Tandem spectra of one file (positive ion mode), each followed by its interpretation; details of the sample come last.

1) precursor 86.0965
strong (>30%): 86.097 [precursor]
medium (5-30%): 57.058 58.066 [C3H8N+ loss of C2H4] 69.034 69.070 [C5H9+ loss of NH3]
weak (<5%): 53.003 56.050 [C3H6N+ loss of C2H6] 67.054
Result: Ion C5H12N+, likely [M+H]+ of C5H11N; structure open. It comes off at 448 s. Energy setting: 57.
Structure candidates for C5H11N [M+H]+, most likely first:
7% pentan-2-imine, CCCC(C)=N
7% Piperidine, C1CCNCC1
86% none of these

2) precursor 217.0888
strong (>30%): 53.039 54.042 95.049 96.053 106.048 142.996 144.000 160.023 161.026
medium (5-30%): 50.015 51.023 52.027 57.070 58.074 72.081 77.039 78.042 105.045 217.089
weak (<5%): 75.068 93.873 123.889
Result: Reads as magnesium adduct ion (MgC4H16N3O4Na+). It comes off at 447 s. Energy setting: 57.

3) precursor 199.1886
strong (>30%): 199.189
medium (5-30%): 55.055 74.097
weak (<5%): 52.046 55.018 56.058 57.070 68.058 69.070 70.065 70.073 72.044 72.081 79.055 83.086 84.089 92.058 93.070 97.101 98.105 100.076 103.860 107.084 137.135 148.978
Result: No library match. Formula: undetermined. Small ions: 74.097 C4H12N+. It comes off at 443 s. Energy setting: 57.

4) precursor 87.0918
strong (>30%): 70.065 [C4H8N+ loss of NH3] 87.092 [precursor]
weak (<5%): 59.061 [C2H7N2+ loss of C2H4] 66.077
Result: Ion C4H11N2+, likely [M+H]+ of C4H10N2; structure open. It comes off at 447 s. Energy setting: 57.

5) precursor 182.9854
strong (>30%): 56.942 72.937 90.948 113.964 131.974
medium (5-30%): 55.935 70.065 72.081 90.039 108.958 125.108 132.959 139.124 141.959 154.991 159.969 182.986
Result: Reads as inorganic or metal-containing ion. It comes off at 451 s. Energy setting: 57.

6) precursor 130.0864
strong (>30%): 84.081 [C5H10N+ loss of CH2O2]
medium (5-30%): 55.083 56.050 [C3H6N+ loss of C3H6O2] 84.045 [C4H6NO+ loss of C2H6O] 130.086 [precursor]
Result: Tentatively Pipecolic acid, O=C(O)C1CCCCN1 (C6H11NO2, [M+H]+). Class: Carboxylic acids and derivatives. It comes off at 451 s. Energy setting: 57.
Structure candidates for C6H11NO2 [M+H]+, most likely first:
69% Pipecolic acid, O=C(O)C1CCCCN1
31% none of these

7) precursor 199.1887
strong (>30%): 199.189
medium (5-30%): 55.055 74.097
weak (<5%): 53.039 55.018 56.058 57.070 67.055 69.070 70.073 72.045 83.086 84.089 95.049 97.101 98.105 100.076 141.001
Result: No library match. Formula: undetermined. Small ions: 74.097 C4H12N+. It comes off at 449 s. Energy setting: 57.

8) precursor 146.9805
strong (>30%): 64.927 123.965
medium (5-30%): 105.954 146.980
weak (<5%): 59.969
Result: Reads as inorganic or metal-containing ion. It comes off at 447 s. Energy setting: 57.

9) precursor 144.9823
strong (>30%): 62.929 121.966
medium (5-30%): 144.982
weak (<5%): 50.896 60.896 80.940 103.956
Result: Reads as inorganic or metal-containing ion. It comes off at 449 s. Energy setting: 57.

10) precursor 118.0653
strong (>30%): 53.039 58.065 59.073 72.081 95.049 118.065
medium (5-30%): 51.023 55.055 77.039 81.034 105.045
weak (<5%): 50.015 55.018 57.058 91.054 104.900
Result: The ion is C8H8N+. It comes off at 449 s. Energy setting: 57.

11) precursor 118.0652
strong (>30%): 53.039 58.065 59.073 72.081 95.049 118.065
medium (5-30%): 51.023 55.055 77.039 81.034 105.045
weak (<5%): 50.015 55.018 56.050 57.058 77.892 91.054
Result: The ion is C8H8N+. It comes off at 445 s. Energy setting: 57.

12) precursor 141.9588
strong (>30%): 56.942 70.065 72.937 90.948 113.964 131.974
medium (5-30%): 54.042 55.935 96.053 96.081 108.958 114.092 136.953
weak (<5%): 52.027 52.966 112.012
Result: Reads as inorganic or metal-containing ion. It comes off at 444 s. Energy setting: 57.

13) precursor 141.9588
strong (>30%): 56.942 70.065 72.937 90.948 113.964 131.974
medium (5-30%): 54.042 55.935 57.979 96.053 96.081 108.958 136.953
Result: Reads as inorganic or metal-containing ion. It comes off at 450 s. Energy setting: 57.

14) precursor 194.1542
strong (>30%): 194.154 [precursor]
medium (5-30%): 107.049 [C7H7O+ loss of C5H13N] 135.044
weak (<5%): 53.039 [C4H5+] 55.018 [C3H3O+] 55.055 [C4H7+] 58.065 [C3H8N+] 67.054 [C5H7+] 69.070 [C5H9+] 70.065 [C4H8N+] 79.054 [C6H7+] 81.070 [C6H9+] 84.045 [C4H6NO+] 84.081 [C5H10N+] 91.054 [C7H7+] 93.070 [C7H9+] 95.049 [C6H7O+ loss of C6H13N] 95.086 [C7H11+ loss of C5H9NO] 96.081 [C6H10N+ loss of C6H10O] 98.060 [C5H8NO+ loss of C7H12] 98.097 [C6H12N+ loss of C6H8O] 105.070 [C8H9+ loss of C4H11NO] 107.086 [C8H11+ loss of C4H9NO] 110.096 [C7H12N+ loss of C5H8O] 148.112 [C10H14N+ loss of C2H6O] 188.925
Result: Ion C12H20NO+, likely [M+H]+ of C12H19NO; structure open. It comes off at 451 s. Energy setting: 57.
Structure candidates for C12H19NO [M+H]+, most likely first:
17% 1-azatricyclo[7.3.1.05,13]tridecan-2-one, O=C1CCC2CCCC3CCCN1C32
83% none of these

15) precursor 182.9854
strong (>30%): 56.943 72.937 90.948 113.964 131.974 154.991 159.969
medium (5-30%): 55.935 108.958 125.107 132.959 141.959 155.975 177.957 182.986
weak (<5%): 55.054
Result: Reads as inorganic or metal-containing ion. It comes off at 446 s. Energy setting: 57.

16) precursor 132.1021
strong (>30%): 86.097 [C5H12N+ loss of CH2O2]
medium (5-30%): 90.903
weak (<5%): 69.070 [C5H9+ loss of CH5NO2] 108.913 132.102 [precursor]
Result: Ion C6H14NO2+, likely [M+H]+ of C6H13NO2; structure open. Class: Carboxylic acids and derivatives. It comes off at 443 s. Energy setting: 57.
Structure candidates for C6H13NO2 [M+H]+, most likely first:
30% Norleucine, CCCCC(N)C(=O)O
11% Leucine, CC(C)CC(N)C(=O)O
59% none of these

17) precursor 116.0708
strong (>30%): 70.065 [C4H8N+ loss of CH2O2]
medium (5-30%): 116.071 [precursor]
weak (<5%): 71.068 72.081
Result: Ion C5H10NO2+, likely [M+H]+ of C5H9NO2; structure open. Class: Carboxylic acids and derivatives. It comes off at 447 s. Energy setting: 57.
Structure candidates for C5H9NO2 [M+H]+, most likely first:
34% Proline, O=C(O)C1CCCN1
66% none of these

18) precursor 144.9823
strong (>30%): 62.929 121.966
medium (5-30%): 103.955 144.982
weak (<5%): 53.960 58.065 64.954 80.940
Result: Reads as inorganic or metal-containing ion. It comes off at 445 s. Energy setting: 57.

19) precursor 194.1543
strong (>30%): 194.154 [precursor]
medium (5-30%): 107.049 [C7H7O+ loss of C5H13N] 135.044
weak (<5%): 53.039 [C4H5+] 55.018 [C3H3O+] 55.054 [C4H7+] 56.050 [C3H6N+] 58.065 [C3H8N+] 65.039 [C5H5+] 67.054 [C5H7+] 69.070 [C5H9+] 70.065 [C4H8N+] 79.054 [C6H7+] 81.070 [C6H9+] 84.045 [C4H6NO+] 84.081 [C5H10N+] 91.054 [C7H7+] 93.070 [C7H9+] 95.049 [C6H7O+ loss of C6H13N] 95.086 [C7H11+ loss of C5H9NO] 98.060 [C5H8NO+ loss of C7H12] 105.070 [C8H9+ loss of C4H11NO] 107.085 [C8H11+ loss of C4H9NO] 124.076 [C7H10NO+ loss of C5H10] 159.116 [C12H15+ loss of H2O + NH3] 170.914 176.143 [C12H18N+ loss of H2O] 188.925
Result: Ion C12H20NO+, likely [M+H]+ of C12H19NO; structure open. It comes off at 446 s. Energy setting: 57.
Structure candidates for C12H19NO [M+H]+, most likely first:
17% 1-azatricyclo[7.3.1.05,13]tridecan-2-one, O=C1CCC2CCCC3CCCN1C32
83% none of these

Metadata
Species named by the depositors: Eggerthella lenta
Instrument: Thermo Q Exactive HF hybrid Orbitrap
Run details: chromatography: HILIC; ACQUITY UPLC BEH Amide (150 x 2.1mm,1.7um); material: Bacterial culture supernatant
Title: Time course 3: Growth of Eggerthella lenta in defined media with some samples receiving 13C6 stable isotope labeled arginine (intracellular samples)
